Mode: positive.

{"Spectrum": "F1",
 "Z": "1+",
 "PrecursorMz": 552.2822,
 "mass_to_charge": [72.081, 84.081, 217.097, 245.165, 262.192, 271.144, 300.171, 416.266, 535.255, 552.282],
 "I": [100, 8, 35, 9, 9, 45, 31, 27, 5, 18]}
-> C29H38N5O6+; most likely C29H37N5O6 as [M+H]+. No structure assigned. Confidence 0.78. RT 7.8 min.
Assigned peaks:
m/z 72.081 C4H10N+
m/z 84.081 C5H10N+
m/z 217.097 C12H13N2O2+
m/z 245.165 C15H21N2O+
m/z 262.192 C15H24N3O+
m/z 271.144 C16H19N2O2+
m/z 300.171 C17H22N3O2+
m/z 416.266 C22H34N5O3+
m/z 535.255 C29H35N4O6+ (loss of NH3)
m/z 552.282 C29H38N5O6+ precursor

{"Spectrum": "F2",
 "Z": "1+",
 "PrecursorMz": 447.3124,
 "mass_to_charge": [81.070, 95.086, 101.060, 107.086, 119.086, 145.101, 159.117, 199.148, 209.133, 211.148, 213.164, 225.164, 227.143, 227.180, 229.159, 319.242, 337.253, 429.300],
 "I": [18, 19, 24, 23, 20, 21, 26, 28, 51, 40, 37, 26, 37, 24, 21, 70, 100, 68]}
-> C27H43O5+; most likely C27H46O7 as [M+H-2H2O]+. No structure assigned. Class: Steroids and steroid derivatives. Confidence 0.83. RT 8.0 min.
Candidates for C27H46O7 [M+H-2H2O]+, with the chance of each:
CC(CCC(=O)OCC(O)CO)C1CCC2C3C(O)CC4CC(O)CCC4(C)C3CC(O)C12C (in silico): 0.11
CC(CCC(=O)OC(CO)CO)C1CCC2C3C(O)CC4CC(O)CCC4(C)C3CC(O)C12C (in silico): 0.03
something else: 0.86
Assigned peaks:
m/z 81.070 C6H9+
m/z 95.086 C7H11+
m/z 101.060 C5H9O2+
m/z 107.086 C8H11+
m/z 119.086 C9H11+
m/z 145.101 C11H13+
m/z 159.117 C12H15+
m/z 199.148 C15H19+
m/z 209.133 C16H17+
m/z 211.148 C16H19+
m/z 213.164 C16H21+
m/z 225.164 C17H21+
m/z 227.143 C16H19O+
m/z 227.180 C17H23+
m/z 229.159 C16H21O+
m/z 319.242 C24H31+
m/z 337.253 C24H33O+
m/z 429.300 C27H41O4+ (loss of H2O)

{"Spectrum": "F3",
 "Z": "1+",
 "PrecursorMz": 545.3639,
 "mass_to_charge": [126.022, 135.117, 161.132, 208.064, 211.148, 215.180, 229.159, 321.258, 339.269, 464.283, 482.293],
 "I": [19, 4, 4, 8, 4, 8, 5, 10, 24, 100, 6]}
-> C28H53N2O6S+; most likely C28H49NO6S as [M+NH4]+. No structure assigned. Class: Steroids and steroid derivatives. Confidence 0.90. RT 7.9 min.
Candidates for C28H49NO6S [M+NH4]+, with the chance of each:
CCOC1CCC2(C)C(C1)CC(O)C1C2CCC2(C)C(C(C)CCC(=O)NCCS(=O)(=O)O)CCC12: 0.07
CCOC1CC2CC(O)CCC2(C)C2CCC3(C)C(C(C)CCC(=O)NCCS(=O)(=O)O)CCC3C12: 0.06
CCOS(=O)(=O)CCNC(=O)CCC(C)C1CCC2C3C(O)CC4CC(O)CCC4(C)C3CCC12C: 0.05
COC1CCC2(C)C(C1)CC(OC)C1C2CCC2(C)C(C(C)CCC(=O)NCCS(=O)(=O)O)CCC12: 0.03
something else: 0.79
Assigned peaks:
m/z 126.022 C2H8NO3S+
m/z 135.117 C10H15+
m/z 161.132 C12H17+
m/z 208.064 C7H14NO4S+
m/z 211.148 C16H19+
m/z 215.180 C16H23+
m/z 229.159 C16H21O+
m/z 321.258 C16H37N2O2S+
m/z 464.283 C26H42NO4S+ (loss of C2H11NO2)
m/z 482.293 C26H44NO5S+ (loss of C2H9NO)

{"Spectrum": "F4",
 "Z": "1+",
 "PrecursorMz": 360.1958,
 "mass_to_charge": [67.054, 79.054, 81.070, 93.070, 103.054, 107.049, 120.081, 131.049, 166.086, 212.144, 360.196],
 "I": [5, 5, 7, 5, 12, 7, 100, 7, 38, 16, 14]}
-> Formula candidates: C24H26NO2+ (97% of fragment height); C16H30N3O4S+ (97% of fragment height). Assuming C24H26NO2+: main product ions: 212.144 C15H18N+, 166.086 C9H12NO2+, 131.049 C9H7O+, 120.081 C8H10N+, 107.049 C7H7O+, 103.054 C8H7+, 93.070 C7H9+, 81.070 C6H9+, 79.054 C6H7+, 67.054 C5H7+. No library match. RT 7.9 min.

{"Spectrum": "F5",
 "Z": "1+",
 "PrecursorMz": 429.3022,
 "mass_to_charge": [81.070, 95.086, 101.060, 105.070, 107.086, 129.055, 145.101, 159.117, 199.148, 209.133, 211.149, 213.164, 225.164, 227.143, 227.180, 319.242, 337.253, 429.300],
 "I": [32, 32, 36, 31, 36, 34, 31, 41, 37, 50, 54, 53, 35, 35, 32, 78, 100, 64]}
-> C27H41O4+; most likely C27H44O6 as [M+H-2H2O]+. No structure assigned. Class: Steroids and steroid derivatives. Confidence 0.83. RT 8.0 min.
Assigned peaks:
m/z 81.070 C6H9+
m/z 95.086 C7H11+
m/z 101.060 C5H9O2+
m/z 105.070 C8H9+
m/z 107.086 C8H11+
m/z 129.055 C6H9O3+
m/z 145.101 C11H13+
m/z 159.117 C12H15+
m/z 199.148 C15H19+
m/z 209.133 C16H17+
m/z 211.149 C16H19+
m/z 213.164 C16H21+
m/z 225.164 C17H21+
m/z 227.143 C16H19O+
m/z 227.180 C17H23+
m/z 319.242 C24H31+
m/z 337.253 C24H33O+ (loss of C3H8O3)
m/z 429.300 C27H41O4+ precursor

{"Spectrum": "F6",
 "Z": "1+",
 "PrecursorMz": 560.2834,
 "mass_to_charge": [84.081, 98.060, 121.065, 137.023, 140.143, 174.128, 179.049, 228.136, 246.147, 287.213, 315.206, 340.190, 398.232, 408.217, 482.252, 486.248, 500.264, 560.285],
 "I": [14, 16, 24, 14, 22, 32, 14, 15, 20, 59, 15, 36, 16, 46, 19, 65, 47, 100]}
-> Tentative composition C28H43NNaO9+. Confidence 0.61. RT 7.8 min.
Assigned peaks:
m/z 84.081 C5H10N+
m/z 98.060 C5H8NO+
m/z 121.065 C8H9O+
m/z 137.023 C7H5O3+
m/z 140.143 C9H18N+
m/z 174.128 C12H16N+
m/z 179.049 C13H7O+
m/z 228.136 C13H19NNaO+
m/z 246.147 C13H21NNaO2+
m/z 340.190 C19H27NNaO3+
m/z 408.217 C25H30NO4+
m/z 560.285 C28H43NNaO9+ precursor

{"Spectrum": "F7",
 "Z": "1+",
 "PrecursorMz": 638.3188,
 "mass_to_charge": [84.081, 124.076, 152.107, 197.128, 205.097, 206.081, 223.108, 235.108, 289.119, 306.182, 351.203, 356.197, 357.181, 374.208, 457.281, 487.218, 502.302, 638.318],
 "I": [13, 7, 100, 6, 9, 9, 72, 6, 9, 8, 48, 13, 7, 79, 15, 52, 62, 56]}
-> C33H44N5O8+; most likely C33H43N5O8 as [M+H]+. No structure assigned. Confidence 0.83. RT 7.9 min.
Assigned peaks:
m/z 84.081 C5H10N+
m/z 124.076 C7H10NO+
m/z 152.107 C9H14NO+
m/z 197.128 C10H17N2O2+
m/z 205.097 C11H13N2O2+
m/z 206.081 C11H12NO3+
m/z 223.108 C11H15N2O3+
m/z 235.108 C12H15N2O3+
m/z 289.119 C15H17N2O4+
m/z 306.182 C16H24N3O3+
m/z 356.197 C20H26N3O3+
m/z 357.181 C20H25N2O4+
m/z 374.208 C20H28N3O4+
m/z 487.218 C24H31N4O7+
m/z 502.302 C26H40N5O5+
m/z 638.318 C33H44N5O8+ precursor

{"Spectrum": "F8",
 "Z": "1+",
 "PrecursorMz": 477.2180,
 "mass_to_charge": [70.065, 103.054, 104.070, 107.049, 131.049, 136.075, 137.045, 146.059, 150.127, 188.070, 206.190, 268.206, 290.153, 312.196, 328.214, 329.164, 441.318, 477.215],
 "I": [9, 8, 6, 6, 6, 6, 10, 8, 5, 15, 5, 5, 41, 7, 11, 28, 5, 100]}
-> Small ions: 70.065 C4H8N+. Often a marker: 70.065 (proline immonium); isomers are possible. No confident formula. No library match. RT 7.7 min.

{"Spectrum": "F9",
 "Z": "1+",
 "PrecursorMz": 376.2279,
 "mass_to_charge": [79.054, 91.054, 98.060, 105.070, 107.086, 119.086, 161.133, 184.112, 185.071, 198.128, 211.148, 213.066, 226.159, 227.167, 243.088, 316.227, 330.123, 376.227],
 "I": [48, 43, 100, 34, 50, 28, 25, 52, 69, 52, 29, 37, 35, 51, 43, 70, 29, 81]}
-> C25H30NO2+; most likely C25H29NO2 as [M+H]+. No structure assigned. This scan alone may not settle the call. Confidence 0.72. RT 8.0 min.
Assigned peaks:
m/z 79.054 C6H7+
m/z 91.054 C7H7+
m/z 98.060 C5H8NO+
m/z 105.070 C8H9+
m/z 107.086 C8H11+
m/z 119.086 C9H11+
m/z 161.133 C12H17+
m/z 184.112 C13H14N+
m/z 198.128 C14H16N+
m/z 211.148 C16H19+
m/z 226.159 C16H20N+
m/z 227.167 C16H21N+•
m/z 376.227 C25H30NO2+ precursor

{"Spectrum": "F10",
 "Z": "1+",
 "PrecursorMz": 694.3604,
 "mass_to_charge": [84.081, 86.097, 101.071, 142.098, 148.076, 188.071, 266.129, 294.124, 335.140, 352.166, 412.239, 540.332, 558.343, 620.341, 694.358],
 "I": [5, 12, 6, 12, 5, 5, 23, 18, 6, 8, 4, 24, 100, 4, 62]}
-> Small ions: 142.098 C6H12N3O+, 101.071 C4H9N2O+, 86.097 C5H12N+, 84.081 C5H10N+. No confident formula. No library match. RT 8.0 min.

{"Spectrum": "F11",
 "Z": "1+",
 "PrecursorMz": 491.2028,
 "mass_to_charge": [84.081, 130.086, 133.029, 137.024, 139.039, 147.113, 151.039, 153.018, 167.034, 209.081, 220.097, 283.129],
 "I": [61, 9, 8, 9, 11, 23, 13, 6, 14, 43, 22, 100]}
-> Formula candidates: C24H31N2O9+ (100% of fragment height). Assuming C24H31N2O9+: fragment formulas: 283.129 C13H19N2O5+, 220.097 C12H14NO3+, 209.081 C11H13O4+, 167.034 C8H7O4+, 153.018 C7H5O4+, 151.039 C8H7O3+, 147.113 C6H15N2O2+, 139.039 C7H7O3+, 137.024 C7H5O3+, 133.029 C8H5O2+, 130.086 C6H12NO2+, 84.081 C5H10N+. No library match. RT 7.8 min.

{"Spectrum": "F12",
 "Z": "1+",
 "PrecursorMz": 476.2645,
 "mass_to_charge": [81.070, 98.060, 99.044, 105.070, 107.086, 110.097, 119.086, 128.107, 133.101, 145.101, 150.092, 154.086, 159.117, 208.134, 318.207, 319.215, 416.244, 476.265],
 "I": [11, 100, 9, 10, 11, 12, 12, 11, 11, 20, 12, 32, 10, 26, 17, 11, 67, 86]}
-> C26H38NO7+; most likely C26H37NO7 as [M+H]+. No structure assigned. Confidence 0.73. RT 7.9 min.
Assigned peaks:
m/z 81.070 C6H9+
m/z 98.060 C5H8NO+
m/z 99.044 C5H7O2+
m/z 105.070 C8H9+
m/z 107.086 C8H11+
m/z 110.097 C7H12N+
m/z 119.086 C9H11+
m/z 128.107 C7H14NO+
m/z 133.101 C10H13+
m/z 145.101 C11H13+
m/z 150.092 C9H12NO+
m/z 154.086 C8H12NO2+
m/z 159.117 C12H15+
m/z 208.134 C12H18NO2+
m/z 318.207 C19H28NO3+
m/z 319.215 C19H29NO3+•
m/z 416.244 C24H34NO5+ (loss of C2H4O2)
m/z 476.265 C26H38NO7+ precursor

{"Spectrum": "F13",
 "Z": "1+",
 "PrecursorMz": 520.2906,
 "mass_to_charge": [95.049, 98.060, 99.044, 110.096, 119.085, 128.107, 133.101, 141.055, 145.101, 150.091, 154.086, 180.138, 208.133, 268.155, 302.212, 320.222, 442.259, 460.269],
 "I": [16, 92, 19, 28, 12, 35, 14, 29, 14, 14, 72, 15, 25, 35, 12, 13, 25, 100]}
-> Tentatively CC(=O)OC(C)C=CC(=O)NC1CC(C)C(CC=C(C)C=CC2OC(CC=O)CC3(CO3)C2O)OC1C or a related isomer (C28H41NO8, [M+H]+). Confidence 0.51. RT 7.8 min.
Candidates, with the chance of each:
Thailanstatin D, CC(=O)OC(C)C=CC(=O)NC1CC(C)C(CC=C(C)C=CC2CC3(CO3)CC(CC(=O)O)O2)OC1C as [M+H]+: 0.20
CC(=O)OC(C)C=CC(=O)NC1CC(C)C(CC=C(C)C=CC2OC(CC(=O)O)CC(CO)C2O)OC1C as [M+H-H2O]+: 0.04
CC(=O)OC(C)C=CC(=O)NC1CC(C)C(CC=C(C)C=CC2OC(CC=O)CC3(CO3)C2O)OC1C as [M+H]+: 0.04
something else: 0.72
Assigned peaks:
m/z 95.049 C6H7O+
m/z 98.060 C5H8NO+
m/z 99.044 C5H7O2+
m/z 110.096 C7H12N+
m/z 119.085 C9H11+
m/z 128.107 C7H14NO+
m/z 133.101 C10H13+
m/z 141.055 C7H9O3+
m/z 145.101 C11H13+
m/z 150.091 C9H12NO+
m/z 154.086 C8H12NO2+
m/z 180.138 C11H18NO+
m/z 208.133 C12H18NO2+
m/z 268.155 C14H22NO4+
m/z 302.212 C19H28NO2+
m/z 320.222 C19H30NO3+
m/z 442.259 C26H36NO5+ (loss of C2H6O3)
m/z 460.269 C26H38NO6+ (loss of C2H4O2)

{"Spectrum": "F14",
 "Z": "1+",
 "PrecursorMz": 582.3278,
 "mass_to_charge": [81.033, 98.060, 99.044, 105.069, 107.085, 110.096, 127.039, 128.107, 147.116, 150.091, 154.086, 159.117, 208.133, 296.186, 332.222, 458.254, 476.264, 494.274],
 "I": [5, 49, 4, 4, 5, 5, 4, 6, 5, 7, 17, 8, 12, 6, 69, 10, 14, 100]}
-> C30H48NO10+; most likely C30H47NO10 as [M+H]+. No structure assigned. Confidence 0.71. RT 7.9 min.
Assigned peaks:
m/z 81.033 C5H5O+
m/z 98.060 C5H8NO+
m/z 99.044 C5H7O2+
m/z 105.069 C8H9+
m/z 107.085 C8H11+
m/z 110.096 C7H12N+
m/z 127.039 C6H7O3+
m/z 128.107 C7H14NO+
m/z 147.116 C11H15+
m/z 150.091 C9H12NO+
m/z 154.086 C8H12NO2+
m/z 159.117 C12H15+
m/z 208.133 C12H18NO2+
m/z 296.186 C16H26NO4+
m/z 332.222 C20H30NO3+
m/z 476.264 C26H38NO7+
m/z 494.274 C26H40NO8+ (loss of C4H8O2)

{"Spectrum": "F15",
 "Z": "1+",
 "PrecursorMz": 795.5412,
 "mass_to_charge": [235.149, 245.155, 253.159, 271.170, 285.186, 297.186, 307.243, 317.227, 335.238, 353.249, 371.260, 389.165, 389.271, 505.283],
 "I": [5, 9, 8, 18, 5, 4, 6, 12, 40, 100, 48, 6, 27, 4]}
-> Tentative composition C48H75O9+. This ion alone may not settle the call. Confidence 0.89. RT 7.7 min.
Assigned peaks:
m/z 235.149 C18H19+
m/z 245.155 C16H21O2+
m/z 253.159 C18H21O+
m/z 271.170 C18H23O2+
m/z 297.186 C20H25O2+
m/z 307.243 C23H31+
m/z 317.227 C24H29+
m/z 335.238 C24H31O+
m/z 353.249 C24H33O2+

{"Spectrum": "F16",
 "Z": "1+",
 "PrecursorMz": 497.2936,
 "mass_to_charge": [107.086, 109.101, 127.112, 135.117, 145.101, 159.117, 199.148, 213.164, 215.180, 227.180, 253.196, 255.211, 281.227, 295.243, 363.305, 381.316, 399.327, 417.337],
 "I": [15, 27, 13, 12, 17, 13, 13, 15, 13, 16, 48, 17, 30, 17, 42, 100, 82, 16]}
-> Ion formula C27H45O6S+; adduct and structure open. Class: Steroids and steroid derivatives. Confidence 1.00. RT 7.8 min.
Assigned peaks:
m/z 107.086 C8H11+
m/z 109.101 C8H13+
m/z 127.112 C8H15O+
m/z 135.117 C10H15+
m/z 145.101 C11H13+
m/z 159.117 C12H15+
m/z 199.148 C15H19+
m/z 213.164 C16H21+
m/z 215.180 C16H23+
m/z 227.180 C17H23+
m/z 253.196 C19H25+
m/z 255.211 C19H27+
m/z 281.227 C21H29+
m/z 295.243 C22H31+
m/z 399.327 C27H43O2+ (loss of H2O4S)
m/z 417.337 C27H45O3+ (loss of SO3)

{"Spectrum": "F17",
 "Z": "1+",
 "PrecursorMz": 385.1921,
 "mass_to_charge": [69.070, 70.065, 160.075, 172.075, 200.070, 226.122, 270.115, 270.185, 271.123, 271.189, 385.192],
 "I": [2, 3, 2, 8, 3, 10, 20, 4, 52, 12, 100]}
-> Small ions: 70.065 C4H8N+. Formula candidates: C17H29N4O4S+ (97% of fragment height). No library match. RT 7.9 min.

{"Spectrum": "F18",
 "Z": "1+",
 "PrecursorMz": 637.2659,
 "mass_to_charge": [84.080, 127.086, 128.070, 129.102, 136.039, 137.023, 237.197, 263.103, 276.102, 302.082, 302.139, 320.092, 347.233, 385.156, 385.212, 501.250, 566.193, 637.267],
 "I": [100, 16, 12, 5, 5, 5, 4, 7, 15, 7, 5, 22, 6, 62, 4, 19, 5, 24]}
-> Small ions: 128.070 C6H10NO2+, 127.086 C6H11N2O+, 84.080 C5H10N+. Often a marker: 84.080 (lysine or pipecolate immonium); isomers are possible. No confident formula. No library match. RT 7.8 min.

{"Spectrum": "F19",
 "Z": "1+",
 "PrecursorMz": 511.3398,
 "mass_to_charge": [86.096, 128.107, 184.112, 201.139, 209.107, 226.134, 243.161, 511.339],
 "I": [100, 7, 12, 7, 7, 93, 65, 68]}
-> Small ions: 128.107 C7H14NO+, 86.096 C5H12N+. Often a marker: 86.096 (leucine or isoleucine immonium); isomers are possible. No confident formula. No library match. RT 7.7 min.

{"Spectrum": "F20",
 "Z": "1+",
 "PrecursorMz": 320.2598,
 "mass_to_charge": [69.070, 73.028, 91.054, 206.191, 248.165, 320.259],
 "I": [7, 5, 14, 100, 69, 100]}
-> Tentative composition C20H34NO2+. Confidence 0.59. RT 7.9 min.
Assigned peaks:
m/z 69.070 C5H9+
m/z 73.028 C3H5O2+
m/z 91.054 C7H7+
m/z 206.191 C14H24N+
m/z 248.165 C15H22NO2+ (loss of C5H12)
m/z 320.259 C20H34NO2+ precursor

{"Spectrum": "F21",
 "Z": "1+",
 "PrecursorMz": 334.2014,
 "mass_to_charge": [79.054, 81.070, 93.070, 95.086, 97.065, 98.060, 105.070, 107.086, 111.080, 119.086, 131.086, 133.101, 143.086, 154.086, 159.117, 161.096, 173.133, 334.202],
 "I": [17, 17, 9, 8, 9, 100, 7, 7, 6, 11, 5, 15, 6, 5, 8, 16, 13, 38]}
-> C19H28NO4+; most likely C19H27NO4 as [M+H]+. No structure assigned. Confidence 0.77. RT 7.8 min.
Assigned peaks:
m/z 79.054 C6H7+
m/z 81.070 C6H9+
m/z 93.070 C7H9+
m/z 95.086 C7H11+
m/z 97.065 C6H9O+
m/z 98.060 C5H8NO+
m/z 105.070 C8H9+
m/z 107.086 C8H11+
m/z 111.080 C7H11O+
m/z 119.086 C9H11+
m/z 131.086 C10H11+
m/z 133.101 C10H13+
m/z 143.086 C11H11+
m/z 154.086 C8H12NO2+
m/z 159.117 C12H15+
m/z 161.096 C11H13O+
m/z 173.133 C13H17+
m/z 334.202 C19H28NO4+ precursor

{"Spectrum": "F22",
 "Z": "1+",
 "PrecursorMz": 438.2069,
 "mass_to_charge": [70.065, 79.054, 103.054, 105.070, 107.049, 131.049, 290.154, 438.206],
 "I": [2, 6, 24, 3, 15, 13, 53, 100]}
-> Formula candidates: C29H28NO3+ (94% of fragment height). The first would be C29H27NO3 as [M+H]+. Assuming C29H28NO3+: assigned ions: 290.154 C20H20NO+, 131.049 C9H7O+, 107.049 C7H7O+, 105.070 C8H9+, 103.054 C8H7+, 79.054 C6H7+, 70.065 C4H8N+. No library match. RT 7.9 min.

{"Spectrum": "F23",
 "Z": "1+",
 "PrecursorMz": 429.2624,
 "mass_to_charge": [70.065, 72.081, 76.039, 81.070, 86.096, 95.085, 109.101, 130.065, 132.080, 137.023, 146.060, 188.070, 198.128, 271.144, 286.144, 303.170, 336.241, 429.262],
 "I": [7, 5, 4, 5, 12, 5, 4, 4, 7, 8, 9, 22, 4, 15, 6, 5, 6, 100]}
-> Small ions: 132.080 C9H10N+, 130.065 C9H8N+, 109.101 C8H13+, 95.085 C7H11+, 86.096 C5H12N+, 81.070 C6H9+, 76.039 C2H6NO2+, 72.081 C4H10N+, 70.065 C4H8N+. Often a marker: 130.065 (indole methylene), 86.096 (leucine or isoleucine immonium), 70.065 (proline immonium); isomers are possible. No confident formula. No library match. RT 7.8 min.

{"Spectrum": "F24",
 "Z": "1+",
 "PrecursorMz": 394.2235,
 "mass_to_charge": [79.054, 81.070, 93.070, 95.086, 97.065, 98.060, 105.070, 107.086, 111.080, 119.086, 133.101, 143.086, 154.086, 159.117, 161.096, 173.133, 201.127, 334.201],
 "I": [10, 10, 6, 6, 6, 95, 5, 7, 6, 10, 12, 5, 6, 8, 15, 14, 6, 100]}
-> [M+H]+ of C21H31NO6, probably Spliceostatin G, CC(=O)OC(C)C=CC(=O)NC1CC(C)C(CC=C(C)C=CC(=O)O)OC1C. Confidence 0.72. RT 7.8 min.
Candidates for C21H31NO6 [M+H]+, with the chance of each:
Spliceostatin G, CC(=O)OC(C)C=CC(=O)NC1CC(C)C(CC=C(C)C=CC(=O)O)OC1C: 0.72
something else: 0.28
Assigned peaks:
m/z 79.054 C6H7+
m/z 81.070 C6H9+
m/z 93.070 C7H9+
m/z 95.086 C7H11+
m/z 97.065 C6H9O+
m/z 98.060 C5H8NO+
m/z 105.070 C8H9+
m/z 107.086 C8H11+
m/z 111.080 C7H11O+
m/z 119.086 C9H11+
m/z 133.101 C10H13+
m/z 143.086 C11H11+
m/z 154.086 C8H12NO2+
m/z 159.117 C12H15+
m/z 161.096 C11H13O+
m/z 173.133 C13H17+
m/z 201.127 C14H17O+
m/z 334.201 C19H28NO4+ (*C(C)C=CC(=O)NC1CC(C)C(CC=C(C)C=CC(=O)O)OC1C)

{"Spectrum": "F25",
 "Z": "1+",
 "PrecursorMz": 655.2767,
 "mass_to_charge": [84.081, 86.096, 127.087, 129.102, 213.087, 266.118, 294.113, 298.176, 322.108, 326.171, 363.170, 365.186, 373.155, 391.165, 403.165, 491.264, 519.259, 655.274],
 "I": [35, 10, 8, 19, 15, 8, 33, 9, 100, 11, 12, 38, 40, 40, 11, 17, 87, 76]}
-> Tentative composition C36H39N4O8+. Confidence 0.63. RT 7.9 min.
Assigned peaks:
m/z 84.081 C5H10N+
m/z 86.096 C5H12N+
m/z 127.087 C6H11N2O+
m/z 129.102 C6H13N2O+
m/z 213.087 C9H13N2O4+
m/z 266.118 C17H16NO2+
m/z 294.113 C18H16NO3+
m/z 298.176 C14H24N3O4+
m/z 322.108 C19H16NO4+
m/z 326.171 C15H24N3O5+
m/z 363.170 C22H23N2O3+
m/z 365.186 C22H25N2O3+
m/z 373.155 C23H21N2O3+
m/z 391.165 C23H23N2O4+
m/z 403.165 C24H23N2O4+
m/z 491.264 C28H35N4O4+
m/z 519.259 C29H35N4O5+
m/z 655.274 C36H39N4O8+ precursor

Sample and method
Organism: Burkholderia
Instrument: Orbitrap ID-X
Study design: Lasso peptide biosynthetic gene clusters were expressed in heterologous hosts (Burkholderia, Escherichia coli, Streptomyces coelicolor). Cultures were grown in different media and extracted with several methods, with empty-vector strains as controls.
Extract: butanol
Method: Orbitrap ID-X LC-MS/MS
Medium: 2S4G
Project: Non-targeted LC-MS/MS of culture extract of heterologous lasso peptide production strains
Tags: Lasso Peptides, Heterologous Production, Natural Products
